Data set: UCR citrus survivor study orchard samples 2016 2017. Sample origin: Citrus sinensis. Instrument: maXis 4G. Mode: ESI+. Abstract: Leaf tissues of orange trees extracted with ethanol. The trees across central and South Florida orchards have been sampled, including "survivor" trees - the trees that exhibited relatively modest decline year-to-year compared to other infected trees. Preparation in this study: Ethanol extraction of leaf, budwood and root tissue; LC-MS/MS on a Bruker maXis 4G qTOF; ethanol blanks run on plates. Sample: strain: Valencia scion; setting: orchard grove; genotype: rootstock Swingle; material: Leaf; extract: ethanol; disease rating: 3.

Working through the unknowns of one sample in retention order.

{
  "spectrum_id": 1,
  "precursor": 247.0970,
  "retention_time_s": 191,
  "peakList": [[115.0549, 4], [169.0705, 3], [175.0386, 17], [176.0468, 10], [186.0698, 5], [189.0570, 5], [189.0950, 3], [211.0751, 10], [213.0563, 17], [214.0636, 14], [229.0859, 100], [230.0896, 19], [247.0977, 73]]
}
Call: Ion formula C14H15O4+; adduct and structure open. This scan alone may not settle the call.
Annotated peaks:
- 175.0386 C10H7O3+ (C4H8O lost)
- 176.0468 C10H8O3+•
- 211.0751 C14H11O2+ (2 H2O lost)
- 214.0636 C13H10O3+•
- 229.0859 C14H13O3+ (H2O lost)
- 247.0977 C14H15O4+ precursor
Structure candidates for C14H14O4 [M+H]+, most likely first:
- Marmesin, CC(C)(O)C1Cc2cc3ccc(=O)oc3cc2O1: 0.23
- CC1(C)Oc2ccc3ccc(=O)oc3c2CC1O: 0.15
- Aegelinol, CC1(C)Oc2cc3oc(=O)ccc3cc2CC1O: 0.15
- none of these: 0.47

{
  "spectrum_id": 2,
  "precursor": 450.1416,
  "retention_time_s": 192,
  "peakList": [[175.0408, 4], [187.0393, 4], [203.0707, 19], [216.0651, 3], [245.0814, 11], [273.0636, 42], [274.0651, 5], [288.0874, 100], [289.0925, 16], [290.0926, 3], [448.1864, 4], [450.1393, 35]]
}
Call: C21H24NO10+; most likely C21H23NO10 as [M+H]+. No structure assigned.
Annotated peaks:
- 203.0707 C12H11O3+
- 245.0814 C14H13O4+
- 273.0636 C14H11NO5+•
- 288.0874 C15H14NO5+
- 450.1393 C21H24NO10+ precursor

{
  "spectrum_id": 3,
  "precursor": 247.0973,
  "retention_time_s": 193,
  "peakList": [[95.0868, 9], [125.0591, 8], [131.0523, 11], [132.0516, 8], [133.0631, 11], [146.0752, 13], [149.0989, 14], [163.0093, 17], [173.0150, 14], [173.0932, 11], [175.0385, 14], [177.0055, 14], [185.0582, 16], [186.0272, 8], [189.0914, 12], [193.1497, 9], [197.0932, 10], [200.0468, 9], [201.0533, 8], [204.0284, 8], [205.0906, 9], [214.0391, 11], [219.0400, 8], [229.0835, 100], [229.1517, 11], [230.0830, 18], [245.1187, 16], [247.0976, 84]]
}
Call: Best ion formula, uncertain: C14H15O4+.

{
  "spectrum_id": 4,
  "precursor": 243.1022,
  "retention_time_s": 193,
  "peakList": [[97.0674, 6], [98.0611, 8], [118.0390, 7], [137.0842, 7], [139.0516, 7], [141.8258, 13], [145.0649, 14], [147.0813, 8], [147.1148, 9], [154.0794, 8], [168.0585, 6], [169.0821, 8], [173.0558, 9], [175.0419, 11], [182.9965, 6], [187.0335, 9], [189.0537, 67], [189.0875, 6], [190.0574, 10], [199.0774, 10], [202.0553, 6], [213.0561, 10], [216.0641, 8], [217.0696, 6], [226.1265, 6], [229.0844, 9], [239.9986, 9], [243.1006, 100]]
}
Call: Best ion formula, uncertain: C15H15O3+.

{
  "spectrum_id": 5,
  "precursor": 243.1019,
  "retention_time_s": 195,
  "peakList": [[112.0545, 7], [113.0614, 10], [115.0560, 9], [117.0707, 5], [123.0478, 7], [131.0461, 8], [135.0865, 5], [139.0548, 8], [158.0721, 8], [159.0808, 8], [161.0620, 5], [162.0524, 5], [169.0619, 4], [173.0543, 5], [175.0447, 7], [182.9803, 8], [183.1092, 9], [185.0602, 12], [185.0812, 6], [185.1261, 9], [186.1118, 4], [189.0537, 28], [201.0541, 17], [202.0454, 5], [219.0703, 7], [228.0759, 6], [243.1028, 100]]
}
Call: Best ion formula, uncertain: C15H15O3+.

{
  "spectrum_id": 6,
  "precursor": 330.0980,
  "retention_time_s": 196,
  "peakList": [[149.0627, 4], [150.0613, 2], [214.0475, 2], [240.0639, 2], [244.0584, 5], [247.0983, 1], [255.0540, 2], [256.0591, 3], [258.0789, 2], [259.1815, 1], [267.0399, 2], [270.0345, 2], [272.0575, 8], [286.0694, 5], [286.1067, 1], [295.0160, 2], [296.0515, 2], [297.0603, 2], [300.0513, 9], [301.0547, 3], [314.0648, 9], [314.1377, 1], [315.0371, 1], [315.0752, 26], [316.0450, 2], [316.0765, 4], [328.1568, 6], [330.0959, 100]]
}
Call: Best ion formula, uncertain: C17H16NO6+. This scan alone may not settle the call.

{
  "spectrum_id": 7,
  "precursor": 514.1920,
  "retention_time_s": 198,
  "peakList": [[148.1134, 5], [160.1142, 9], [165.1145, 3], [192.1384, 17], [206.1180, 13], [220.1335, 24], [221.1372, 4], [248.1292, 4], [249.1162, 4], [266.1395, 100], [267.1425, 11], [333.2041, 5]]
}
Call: Best ion formula, uncertain: C23H32NO12+. This ion alone may not settle the call.
Annotated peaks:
- 192.1384 C12H18NO+
- 206.1180 C12H16NO2+
- 220.1335 C13H18NO2+
- 248.1292 C14H18NO3+
- 266.1395 C14H20NO4+

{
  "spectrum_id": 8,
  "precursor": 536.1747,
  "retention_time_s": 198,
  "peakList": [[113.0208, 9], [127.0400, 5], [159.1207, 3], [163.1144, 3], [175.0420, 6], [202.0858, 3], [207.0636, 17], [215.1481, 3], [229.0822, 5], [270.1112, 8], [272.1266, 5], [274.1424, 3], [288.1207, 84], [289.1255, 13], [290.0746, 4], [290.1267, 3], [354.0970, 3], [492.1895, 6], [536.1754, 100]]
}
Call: Best ion formula, uncertain: C23H31NNaO12+. This scan alone may not settle the call.
Annotated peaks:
- 113.0208 C3H6NaO3+
- 127.0400 C6H7O3+
- 207.0636 C9H12NaO4+
- 270.1112 C14H17NNaO3+
- 272.1266 C14H19NNaO3+
- 288.1207 C14H19NNaO4+
- 536.1754 C23H31NNaO12+ precursor

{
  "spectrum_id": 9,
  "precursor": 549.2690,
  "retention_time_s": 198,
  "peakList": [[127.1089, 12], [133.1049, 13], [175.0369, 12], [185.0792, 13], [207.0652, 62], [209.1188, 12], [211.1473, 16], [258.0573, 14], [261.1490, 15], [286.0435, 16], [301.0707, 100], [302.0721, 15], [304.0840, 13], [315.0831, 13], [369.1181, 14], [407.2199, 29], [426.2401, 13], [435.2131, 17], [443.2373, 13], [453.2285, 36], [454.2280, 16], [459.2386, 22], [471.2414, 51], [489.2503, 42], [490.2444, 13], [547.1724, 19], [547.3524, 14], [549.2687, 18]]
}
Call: Best ion formula, uncertain: C29H41O10+. This scan alone may not settle the call.

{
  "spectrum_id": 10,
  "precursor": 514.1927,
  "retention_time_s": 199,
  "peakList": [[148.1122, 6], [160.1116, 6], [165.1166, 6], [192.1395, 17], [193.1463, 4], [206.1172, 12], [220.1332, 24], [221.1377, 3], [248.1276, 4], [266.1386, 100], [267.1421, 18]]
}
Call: Best ion formula, uncertain: C23H32NO12+. This ion alone may not settle the call.
Annotated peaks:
- 148.1122 C10H14N+
- 160.1116 C11H14N+
- 192.1395 C12H18NO+
- 206.1172 C12H16NO2+
- 220.1332 C13H18NO2+
- 248.1276 C14H18NO3+
- 266.1386 C14H20NO4+

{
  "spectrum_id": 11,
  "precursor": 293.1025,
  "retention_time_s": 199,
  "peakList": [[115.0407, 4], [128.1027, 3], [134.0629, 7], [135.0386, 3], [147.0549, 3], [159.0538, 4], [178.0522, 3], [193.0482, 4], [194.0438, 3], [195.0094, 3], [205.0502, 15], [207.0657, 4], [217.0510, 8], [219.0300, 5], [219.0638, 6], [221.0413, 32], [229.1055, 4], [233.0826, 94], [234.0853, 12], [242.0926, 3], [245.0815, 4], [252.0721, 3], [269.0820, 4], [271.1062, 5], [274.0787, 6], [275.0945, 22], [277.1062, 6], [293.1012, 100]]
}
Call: Best ion formula, uncertain: C15H17O6+. This scan alone may not settle the call.

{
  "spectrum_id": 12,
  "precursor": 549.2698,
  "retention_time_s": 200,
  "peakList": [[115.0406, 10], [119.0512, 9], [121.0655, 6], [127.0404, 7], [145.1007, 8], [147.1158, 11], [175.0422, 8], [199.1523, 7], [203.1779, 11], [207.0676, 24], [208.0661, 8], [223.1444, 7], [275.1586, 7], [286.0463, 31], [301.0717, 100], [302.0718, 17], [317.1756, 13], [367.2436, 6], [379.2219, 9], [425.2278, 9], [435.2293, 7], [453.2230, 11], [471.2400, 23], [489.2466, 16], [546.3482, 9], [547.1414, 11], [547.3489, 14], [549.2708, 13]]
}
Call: Best ion formula, uncertain: C29H41O10+.
Annotated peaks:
- 121.0655 C8H9O+
- 145.1007 C11H13+
- 286.0463 C15H10O6+•
- 301.0717 C16H13O6+
- 317.1756 C19H25O4+
- 367.2436 C28H31+
- 471.2400 C27H35O7+ (C2H6O3 lost)
- 549.2708 C29H41O10+ precursor

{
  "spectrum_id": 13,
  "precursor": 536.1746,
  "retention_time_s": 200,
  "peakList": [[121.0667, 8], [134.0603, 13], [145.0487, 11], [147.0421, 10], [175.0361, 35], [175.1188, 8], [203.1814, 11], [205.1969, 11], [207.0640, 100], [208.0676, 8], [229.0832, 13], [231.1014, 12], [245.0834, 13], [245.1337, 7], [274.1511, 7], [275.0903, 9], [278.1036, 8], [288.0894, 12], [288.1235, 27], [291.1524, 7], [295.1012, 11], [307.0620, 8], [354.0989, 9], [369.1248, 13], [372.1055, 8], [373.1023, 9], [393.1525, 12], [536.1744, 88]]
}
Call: Best ion formula, uncertain: C23H31NNaO12+. This scan alone may not settle the call.
Annotated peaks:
- 134.0603 C8H8NO+
- 147.0421 C7H8NaO2+
- 175.0361 C8H8NaO3+
- 207.0640 C9H12NaO4+
- 229.0832 C12H14NaO3+
- 231.1014 C14H15O3+
- 245.0834 C17H11NO+•
- 245.1337 C19H17+
- 275.0903 C13H16NaO5+
- 278.1036 C14H16NO5+
- 288.1235 C16H18NO4+
- 295.1012 C9H20NaO9+
- 372.1055 C17H19NNaO7+
- 393.1525 C18H26NaO8+
- 536.1744 C23H31NNaO12+ precursor

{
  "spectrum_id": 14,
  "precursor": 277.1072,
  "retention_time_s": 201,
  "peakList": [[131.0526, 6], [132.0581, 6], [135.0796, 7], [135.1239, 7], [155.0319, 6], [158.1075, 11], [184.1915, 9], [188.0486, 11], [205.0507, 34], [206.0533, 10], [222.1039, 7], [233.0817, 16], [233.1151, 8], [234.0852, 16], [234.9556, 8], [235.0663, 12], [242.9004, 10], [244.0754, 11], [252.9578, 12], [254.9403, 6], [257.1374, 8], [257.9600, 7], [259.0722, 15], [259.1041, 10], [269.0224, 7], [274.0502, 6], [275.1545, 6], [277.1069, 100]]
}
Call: Best ion formula, uncertain: C15H17O5+.

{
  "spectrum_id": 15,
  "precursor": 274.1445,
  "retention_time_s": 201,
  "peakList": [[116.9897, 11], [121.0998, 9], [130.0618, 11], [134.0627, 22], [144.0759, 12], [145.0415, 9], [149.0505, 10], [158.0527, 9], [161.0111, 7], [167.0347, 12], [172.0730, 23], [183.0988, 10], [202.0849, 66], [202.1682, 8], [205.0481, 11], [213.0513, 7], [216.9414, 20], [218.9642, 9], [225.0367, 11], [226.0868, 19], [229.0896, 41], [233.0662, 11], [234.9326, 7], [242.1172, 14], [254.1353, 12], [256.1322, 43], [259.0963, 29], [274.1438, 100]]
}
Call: Ion formula C16H20NO3+; adduct and structure open. This scan alone may not settle the call.

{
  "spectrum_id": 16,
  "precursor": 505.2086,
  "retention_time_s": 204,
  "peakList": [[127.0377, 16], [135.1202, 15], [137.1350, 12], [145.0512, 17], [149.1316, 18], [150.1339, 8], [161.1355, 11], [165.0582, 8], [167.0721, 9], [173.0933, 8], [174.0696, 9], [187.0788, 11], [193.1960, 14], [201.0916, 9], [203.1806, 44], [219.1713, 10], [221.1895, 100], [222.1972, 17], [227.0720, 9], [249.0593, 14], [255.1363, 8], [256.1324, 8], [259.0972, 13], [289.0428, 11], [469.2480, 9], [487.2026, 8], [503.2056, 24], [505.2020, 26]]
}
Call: No confident match or formula.

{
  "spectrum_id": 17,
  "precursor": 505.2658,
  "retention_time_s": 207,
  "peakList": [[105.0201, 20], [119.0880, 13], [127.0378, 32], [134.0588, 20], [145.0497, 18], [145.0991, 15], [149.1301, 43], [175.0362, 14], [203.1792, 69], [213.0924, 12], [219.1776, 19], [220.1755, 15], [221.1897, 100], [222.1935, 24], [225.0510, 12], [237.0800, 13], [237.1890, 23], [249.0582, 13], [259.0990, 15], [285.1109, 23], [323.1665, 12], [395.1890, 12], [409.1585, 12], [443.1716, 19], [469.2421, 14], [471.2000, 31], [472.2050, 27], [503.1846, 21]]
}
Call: Best ion formula, uncertain: C24H41O11+.

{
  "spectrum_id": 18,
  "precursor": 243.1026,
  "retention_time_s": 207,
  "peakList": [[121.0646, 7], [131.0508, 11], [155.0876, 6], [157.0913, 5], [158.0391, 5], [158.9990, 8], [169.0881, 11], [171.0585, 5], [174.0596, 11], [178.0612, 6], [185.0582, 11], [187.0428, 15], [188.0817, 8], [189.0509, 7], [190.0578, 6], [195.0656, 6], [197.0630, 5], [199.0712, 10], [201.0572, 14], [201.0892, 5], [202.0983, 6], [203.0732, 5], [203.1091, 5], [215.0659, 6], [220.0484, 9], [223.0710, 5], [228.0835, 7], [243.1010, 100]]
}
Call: Ion formula C15H15O3+; adduct and structure open. This scan alone may not settle the call.

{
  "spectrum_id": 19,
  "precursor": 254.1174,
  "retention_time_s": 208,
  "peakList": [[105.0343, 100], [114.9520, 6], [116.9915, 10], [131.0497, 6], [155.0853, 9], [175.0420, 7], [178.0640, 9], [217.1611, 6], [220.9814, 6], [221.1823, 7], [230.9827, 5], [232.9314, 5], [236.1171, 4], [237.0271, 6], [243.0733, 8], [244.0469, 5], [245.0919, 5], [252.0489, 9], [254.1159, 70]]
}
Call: Candidate ion formulas, none certain: C16H16NO2+ 0.69. The first would be C16H15NO2 as [M+H]+. Assuming C16H16NO2+: main product ions: 155.0853 C12H11+, 131.0497 C9H7O+, 105.0343 C7H5O+.
